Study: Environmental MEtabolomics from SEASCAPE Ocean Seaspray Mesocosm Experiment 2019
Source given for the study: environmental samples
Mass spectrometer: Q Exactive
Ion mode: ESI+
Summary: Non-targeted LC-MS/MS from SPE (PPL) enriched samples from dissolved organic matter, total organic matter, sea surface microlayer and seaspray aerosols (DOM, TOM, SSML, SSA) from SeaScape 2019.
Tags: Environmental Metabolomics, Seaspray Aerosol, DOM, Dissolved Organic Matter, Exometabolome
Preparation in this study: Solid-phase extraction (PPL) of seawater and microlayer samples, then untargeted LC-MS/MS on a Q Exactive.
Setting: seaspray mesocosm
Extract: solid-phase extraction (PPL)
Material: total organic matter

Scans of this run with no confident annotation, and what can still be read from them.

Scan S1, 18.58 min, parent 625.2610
MAJOR (>25%): m/z 509.1779 [C26H30NaO9+]
MINOR (<25%): m/z 139.0728; 149.0231 [C8H5O3+]; 217.0866 [C13H13O3+]; 253.1069 [C13H17O5+]; 305.0995 [C14H18NaO6+]; 321.1695 [C18H25O5+]; 351.1829; 373.1621 [C19H26NaO6+]; 423.1047 [C21H20NaO8+]; 509.1167; 510.1811; 539.2045; 540.2093
Ion C32H42NaO11+, likely [M+Na]+ of C32H42O11; structure open.

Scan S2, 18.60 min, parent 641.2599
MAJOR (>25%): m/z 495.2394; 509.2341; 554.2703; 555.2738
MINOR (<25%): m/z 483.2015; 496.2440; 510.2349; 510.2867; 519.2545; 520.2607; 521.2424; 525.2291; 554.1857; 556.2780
Tentative composition C35H37N4O8+. A better scan would help confirm this.

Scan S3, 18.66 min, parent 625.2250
MAJOR (>25%): m/z 149.0231 [C8H5O3+]; 217.0857 [C13H13O3+]; 253.1069 [C13H17O5+]; 305.0623 [C13H14NaO7+]; 321.1695 [C18H25O5+]; 373.1287 [C20H21O7+]; 539.1700; 540.1771
MINOR (<25%): m/z 69.0697 [C5H9+]; 167.0341 [C8H7O4+]; 184.0737 [C9H12O4+•]; 283.0814 [C13H15O7+]; 351.1485; 483.8673
Ion C31H38NaO12+, likely [M+Na]+ of C31H38O12; structure open. Another ion of the same compound would help confirm this.

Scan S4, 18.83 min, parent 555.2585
MAJOR (>25%): m/z 149.0233 [C8H5O3+]; 217.0858 [C13H13O3+]; 253.1069 [C13H17O5+]
MINOR (<25%): m/z 69.0696 [C5H9+]; 150.0265; 167.0337 [C8H7O4+]; 199.0753 [C13H11O2+]; 218.0892; 235.0963 [C13H15O4+]; 254.1102; 383.1123 [C21H19O7+]; 384.1156; 401.1229 [C21H21O8+]; 402.1260
Tentative composition C31H39O9+. Another ion of the same compound would help confirm this.

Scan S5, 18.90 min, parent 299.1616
MAJOR (>25%): m/z 55.0540 [C4H7+]; 57.0697 [C4H9+]; 83.0854 [C6H11+]; 98.9840 [H4O4P+]; 101.0960 [C6H13O+]; 143.0105 [C2H8O5P+]; 183.1166; 197.1320; 199.0727 [C6H16O5P+]; 211.1476; 225.1281; 239.1423; 253.1948; 281.1912
[M+H]+ of C12H27O6P; best candidate, uncertain: Bis(2-butoxyethyl) hydrogen phosphate, CCCCOCCOP(=O)(O)OCCOCCCC. Class: Organic phosphoric acids and derivatives.
Chance of each structure for C12H27O6P [M+H]+: Bis(2-butoxyethyl) hydrogen phosphate, CCCCOCCOP(=O)(O)OCCOCCCC 60%; bis[2-(2-methylpropoxy)ethyl] hydrogen phosphate, CC(C)COCCOP(=O)(O)OCCOCC(C)C 4%; other 36%

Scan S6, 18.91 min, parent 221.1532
MAJOR (>25%): m/z 165.0545; 179.1064 [C11H15O2+ (C3H6 lost)]; 193.1585 [C13H21O+ (CO lost)]; 221.1535 [C14H21O2+ precursor]
MINOR (<25%): m/z 107.0852 [C8H11+]; 153.0909 [C9H13O2+ (C5H8 lost)]; 163.0388; 165.0907 [C10H13O2+ (C4H8 lost)]; 197.0381; 201.0333; 203.1427 [C14H19O+ (H2O lost)]; 206.1091; 211.0535; 215.0489
Ion C14H21O2+, likely [M+H]+ of C14H20O2; structure open.
Chance of each structure for C14H20O2 [M+H]+: 2,6-Di-tert-butyl-1,4-benzoquinone, CC(C)(C)C1=CC(=O)C=C(C(C)(C)C)C1=O 9%; 3,5-Di-tert-butyl-o-benzoquinone, CC(C)(C)C1=CC(=O)C(=O)C(C(C)(C)C)=C1 4%; other 87%

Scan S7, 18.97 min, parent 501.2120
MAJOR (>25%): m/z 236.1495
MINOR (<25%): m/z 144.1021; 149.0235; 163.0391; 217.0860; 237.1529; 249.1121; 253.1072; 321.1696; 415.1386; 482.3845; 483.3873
Tentative composition C27H33O9+. A better scan would help confirm this. Some main peaks are unassigned, so the spectrum may be mixed.

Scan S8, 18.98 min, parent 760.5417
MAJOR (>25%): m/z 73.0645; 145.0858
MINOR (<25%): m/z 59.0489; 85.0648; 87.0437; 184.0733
Small ions: 145.0858 C7H13O3+, 87.0437 C4H7O2+, 73.0645 C4H9O+, 59.0489 C3H7O+. No formula scored well. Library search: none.
